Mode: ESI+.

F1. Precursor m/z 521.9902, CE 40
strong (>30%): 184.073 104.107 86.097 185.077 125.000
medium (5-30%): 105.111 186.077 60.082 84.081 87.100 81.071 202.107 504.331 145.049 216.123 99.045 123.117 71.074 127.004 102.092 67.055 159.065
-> Low-mass fragments fit 127.004 C5H3O4+, 123.117 C9H15+, 104.107 C5H14NO+, 86.097 C5H12N+, 84.081 C5H10N+, 81.071 C6H9+, 67.055 C5H7+, 60.082 C3H10N+. Often a marker: 104.107 (choline), 84.081 (lysine or pipecolate immonium); isomers are possible. No confident formula. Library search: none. The spectrum may be mixed. Eluted at 64 s.

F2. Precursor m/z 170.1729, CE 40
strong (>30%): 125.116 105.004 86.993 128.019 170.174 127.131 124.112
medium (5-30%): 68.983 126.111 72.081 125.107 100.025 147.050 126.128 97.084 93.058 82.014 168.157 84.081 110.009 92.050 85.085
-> Composition C10H21N2+; not identified further. What was isolated is the M+1 isotope of that ion. The spectrum may be mixed. Eluted at 64 s.

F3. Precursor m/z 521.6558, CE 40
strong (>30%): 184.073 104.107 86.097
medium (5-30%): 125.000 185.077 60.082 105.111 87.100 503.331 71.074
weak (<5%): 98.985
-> Low-mass fragments fit 104.107 C5H14NO+, 86.097 C5H12N+, 60.082 C3H10N+. Often a marker: 104.107 (choline); isomers are possible. No confident formula. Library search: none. The spectrum may be mixed. Eluted at 64 s.

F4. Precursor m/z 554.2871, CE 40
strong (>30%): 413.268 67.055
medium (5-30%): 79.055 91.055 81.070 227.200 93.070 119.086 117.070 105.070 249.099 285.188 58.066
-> Neutral losses: C2H8NO4P to 413.268. Low-mass fragments fit 119.086 C9H11+, 117.070 C9H9+, 105.070 C8H9+, 93.070 C7H9+, 91.055 C7H7+, 81.070 C6H9+, 79.055 C6H7+, 67.055 C5H7+, 58.066 C3H8N+. Often a marker: 91.055 (benzyl or tropylium); isomers are possible. No confident formula. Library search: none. Eluted at 62 s.

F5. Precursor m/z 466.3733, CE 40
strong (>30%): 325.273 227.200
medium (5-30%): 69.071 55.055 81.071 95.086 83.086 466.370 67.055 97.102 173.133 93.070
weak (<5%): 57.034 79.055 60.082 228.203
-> Best ion formula, uncertain: C24H52NO7+. Another ion of the same compound would help confirm this. Much of the strong signal is not assigned to this ion. Eluted at 66 s.

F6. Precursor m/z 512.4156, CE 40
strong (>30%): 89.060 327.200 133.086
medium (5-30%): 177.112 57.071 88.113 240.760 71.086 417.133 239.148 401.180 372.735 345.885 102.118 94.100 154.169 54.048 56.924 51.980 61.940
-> Ion C26H58NO8+, likely [M+NH4]+ of C26H54O8; structure open. A better scan would help confirm this. Eluted at 67 s.
Peak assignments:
57.071 C4H9+
71.086 C5H11+
89.060 C4H9O2+
133.086 C6H13O3+
177.112 C8H17O4+
Structure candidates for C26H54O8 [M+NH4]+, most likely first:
Dodecylheptaglycol, CCCCCCCCCCCCOCCOCCOCCOCCOCCOCCOCCO, p=48%
none of these, p=52%

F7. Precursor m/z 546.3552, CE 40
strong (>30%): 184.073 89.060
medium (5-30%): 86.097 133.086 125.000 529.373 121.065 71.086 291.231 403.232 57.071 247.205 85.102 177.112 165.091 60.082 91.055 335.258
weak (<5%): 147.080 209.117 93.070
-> Ion C28H53NO7P+, likely [M+H]+ of C28H52NO7P; structure open. The spectrum may be mixed. Eluted at 66 s.
Peak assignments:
57.071 C4H9+
60.082 C3H10N+
71.086 C5H11+
85.102 C6H13+
86.097 C5H12N+
91.055 C7H7+
93.070 C7H9+
121.065 C8H9O+
125.000 C2H6O4P+
147.080 C10H11O+
165.091 C10H13O2+
184.073 C5H15NO4P+
209.117 C12H17O3+
247.205 C17H27O+
291.231 C19H31O2+
335.258 C21H35O3+

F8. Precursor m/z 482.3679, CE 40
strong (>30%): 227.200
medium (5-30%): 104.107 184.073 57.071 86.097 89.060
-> Tentatively CCCCCCCCCCCC(=O)OCCOCCOCCOCCOCCOCCO or a related isomer (C24H48O8, [M+NH4]+). Eluted at 64 s.
Peak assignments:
57.071 C4H9+
89.060 C4H9O2+
184.073 C9H12O4+•
227.200 C14H27O2+
Structure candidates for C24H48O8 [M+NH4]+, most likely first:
CCCCCCCCCCCC(=O)OCCOCCOCCOCCOCCOCCO, p=66%
none of these, p=34%

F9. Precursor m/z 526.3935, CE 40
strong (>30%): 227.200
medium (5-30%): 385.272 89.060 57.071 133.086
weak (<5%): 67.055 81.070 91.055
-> [M+NH4]+ of C26H52O9; probably CCCCCCCCCCCC(=O)OCCOCCOCCOCCOCCOCCOCCO or a near isomer. Eluted at 63 s.
Peak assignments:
57.071 C4H9+
67.055 C5H7+
81.070 C6H9+
89.060 C4H9O2+
91.055 C7H7+
133.086 C6H13O3+
227.200 C14H27O2+
Structure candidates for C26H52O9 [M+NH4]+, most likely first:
CCCCCCCCCCCC(=O)OCCOCCOCCOCCOCCOCCOCCO, p=73%
none of these, p=27%

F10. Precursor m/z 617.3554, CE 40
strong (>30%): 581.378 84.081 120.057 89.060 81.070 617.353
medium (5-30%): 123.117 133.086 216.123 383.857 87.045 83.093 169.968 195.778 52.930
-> Low-mass fragments fit 123.117 C9H15+, 89.060 C4H9O2+, 87.045 C4H7O2+, 84.081 C5H10N+, 81.070 C6H9+. Often a marker: 89.060 (polyethylene glycol unit), 84.081 (lysine or pipecolate immonium); isomers are possible. No confident formula. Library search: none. Eluted at 64 s.

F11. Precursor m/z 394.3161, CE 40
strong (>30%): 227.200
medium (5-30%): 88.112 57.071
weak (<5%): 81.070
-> Ion C20H44NO6+, likely [M+NH4]+ of C20H40O6; structure open. Much of the strong signal is not assigned to this ion. Eluted at 68 s.

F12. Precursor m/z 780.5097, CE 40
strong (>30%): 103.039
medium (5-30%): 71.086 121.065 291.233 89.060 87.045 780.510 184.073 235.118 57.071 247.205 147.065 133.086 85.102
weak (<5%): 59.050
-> Tentatively CCCCCCCCCc1ccc(OCCOCCOCCOCCOCCOCCOCCOCCOCCOCCOCCOCC(=O)O)cc1 (C39H70O14, [M+NH4]+). Eluted at 67 s.
Peak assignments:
57.071 C4H9+
59.050 C3H7O+
71.086 C5H11+
85.102 C6H13+
87.045 C4H7O2+
89.060 C4H9O2+
103.039 C4H7O3+
121.065 C8H9O+
133.086 C6H13O3+
147.065 C6H11O4+
235.118 C10H19O6+
247.205 C17H27O+
291.233 C19H31O2+
780.510 C39H74NO14+ precursor
Structure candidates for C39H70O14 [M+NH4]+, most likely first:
CCCCCCCCCc1ccc(OCCOCCOCCOCCOCCOCCOCCOCCOCCOCCOCCOCC(=O)O)cc1, p=67%
none of these, p=33%

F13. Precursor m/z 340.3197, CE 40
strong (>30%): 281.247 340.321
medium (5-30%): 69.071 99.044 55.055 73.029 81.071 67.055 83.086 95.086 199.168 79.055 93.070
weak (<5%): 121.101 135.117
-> Probably FA 16:1 ester of choline, C21H42NO2, as [M]+. Eluted at 64 s.
Peak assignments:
55.055 C4H7+
67.055 C5H7+
69.071 C5H9+
73.029 C3H5O2+
79.055 C6H7+
81.071 C6H9+
83.086 C6H11+
93.070 C7H9+
95.086 C7H11+
99.044 C5H7O2+
121.101 C9H13+
135.117 C10H15+
281.247 C18H33O2+
340.321 C21H42NO2+ precursor

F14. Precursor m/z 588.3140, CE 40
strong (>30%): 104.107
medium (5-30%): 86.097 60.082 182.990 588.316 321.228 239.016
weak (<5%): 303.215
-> Low-mass fragments fit 104.107 C5H14NO+, 86.097 C5H12N+, 60.082 C3H10N+. Often a marker: 104.107 (choline), 86.097 (leucine or isoleucine immonium); isomers are possible. No confident formula. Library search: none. Eluted at 62 s.

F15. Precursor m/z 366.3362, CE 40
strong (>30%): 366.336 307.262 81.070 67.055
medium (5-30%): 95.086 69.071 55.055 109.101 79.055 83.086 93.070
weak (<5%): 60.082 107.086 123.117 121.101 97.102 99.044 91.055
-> A weak lead: FA 18:2 ester of choline, C23H44NO2, [M]+. Eluted at 68 s.
Peak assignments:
55.055 C4H7+
60.082 C3H10N+
67.055 C5H7+
69.071 C5H9+
79.055 C6H7+
81.070 C6H9+
83.086 C6H11+
91.055 C7H7+
93.070 C7H9+
95.086 C7H11+
97.102 C7H13+
99.044 C5H7O2+
107.086 C8H11+
109.101 C8H13+
121.101 C9H13+
123.117 C9H15+
307.262 C20H35O2+
366.336 C23H44NO2+ precursor

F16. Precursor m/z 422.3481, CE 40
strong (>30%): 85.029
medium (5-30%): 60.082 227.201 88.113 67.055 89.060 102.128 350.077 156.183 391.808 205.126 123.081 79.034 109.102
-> Ranked ion formulas (unconfirmed): C22H48NO6+ (73% of fragment height). If C22H48NO6+: main product ions: 227.201 C14H27O2+, 123.081 C8H11O+, 109.102 C8H13+, 85.029 C4H5O2+, 67.055 C5H7+. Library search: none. Eluted at 69 s.

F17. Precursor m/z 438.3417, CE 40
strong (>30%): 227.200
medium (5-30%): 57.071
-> [M+NH4]+ of C22H44O7; probably CCCCCCCCCCCC(=O)OCCOCCOCCOCCOCCO or a near isomer. Eluted at 66 s.
Peak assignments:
57.071 C4H9+
227.200 C14H27O2+
Structure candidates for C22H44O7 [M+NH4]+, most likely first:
CCCCCCCCCCCC(=O)OCCOCCOCCOCCOCCO, p=78%
none of these, p=22%

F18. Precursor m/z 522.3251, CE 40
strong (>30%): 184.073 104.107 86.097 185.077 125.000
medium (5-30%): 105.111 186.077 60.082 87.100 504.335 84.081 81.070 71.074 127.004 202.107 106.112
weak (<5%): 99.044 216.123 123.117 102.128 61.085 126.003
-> Low-mass fragments fit 104.107 C5H14NO+, 86.097 C5H12N+, 84.081 C5H10N+, 81.070 C6H9+, 60.082 C3H10N+. Often a marker: 104.107 (choline); isomers are possible. No confident formula. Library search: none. The spectrum may be mixed. Eluted at 64 s.

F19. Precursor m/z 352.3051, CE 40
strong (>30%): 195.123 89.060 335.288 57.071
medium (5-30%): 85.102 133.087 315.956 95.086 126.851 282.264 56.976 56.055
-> Ion C18H42NO5+, likely [M+NH4]+ of C18H38O5; structure open. Eluted at 63 s.
Peak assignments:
57.071 C4H9+
85.102 C6H13+
95.086 C7H11+
195.123 C8H19O5+
Structure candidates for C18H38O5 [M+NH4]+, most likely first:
2-[2-[2-(2-decoxyethoxy)ethoxy]ethoxy]ethanol, CCCCCCCCCCOCCOCCOCCOCCO, p=49%
none of these, p=51%

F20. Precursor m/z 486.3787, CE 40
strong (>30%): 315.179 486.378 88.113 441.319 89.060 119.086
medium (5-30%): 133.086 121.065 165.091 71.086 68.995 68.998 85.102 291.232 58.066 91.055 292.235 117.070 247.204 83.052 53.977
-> Best ion formula, uncertain: C27H52NO6+. Eluted at 69 s.
Peak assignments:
68.998 C3HO2+
71.086 C5H11+
85.102 C6H13+
91.055 C7H7+
117.070 C9H9+
119.086 C9H11+
121.065 C8H9O+
165.091 C10H13O2+
315.179 C16H27O6+
486.378 C27H52NO6+ precursor

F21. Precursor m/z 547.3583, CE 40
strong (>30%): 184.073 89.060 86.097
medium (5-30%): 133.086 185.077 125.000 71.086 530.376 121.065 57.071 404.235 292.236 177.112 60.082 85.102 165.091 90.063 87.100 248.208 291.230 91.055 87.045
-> A weak lead: PC 20:1, C28H54NO8P, [M+H-H2O]+. What was isolated is the M+1 isotope of that ion. The spectrum may be mixed. Eluted at 67 s.

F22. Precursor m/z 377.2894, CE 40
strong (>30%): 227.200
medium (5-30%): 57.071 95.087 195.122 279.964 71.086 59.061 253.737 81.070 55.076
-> Tentatively 2-[2-[2-(2-hydroxyethoxy)ethoxy]ethoxy]ethyl dodecanoate, CCCCCCCCCCCC(=O)OCCOCCOCCOCCO or a related isomer (C20H40O6, [M+H]+). Class: Fatty Acyls. Eluted at 69 s.
Peak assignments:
57.071 C4H9+
71.086 C5H11+
81.070 C6H9+
95.087 C7H11+
227.200 C14H27O2+
Structure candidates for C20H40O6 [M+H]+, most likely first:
2-[2-[2-(2-hydroxyethoxy)ethoxy]ethoxy]ethyl dodecanoate, CCCCCCCCCCCC(=O)OCCOCCOCCOCCO, p=55%
none of these, p=45%

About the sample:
Organism: Mus musculus
Mass spectrometer: Thermo Q Exactive Plus Orbitrap
Time: 3 days post-surgery
Treatment: sham surgery (control)
Genotype: Fgf21 floxed control (wild type)
Method: positive ion mode, reversed phase C18
Material: heart
Sample metadata: surgery: Sham
Project: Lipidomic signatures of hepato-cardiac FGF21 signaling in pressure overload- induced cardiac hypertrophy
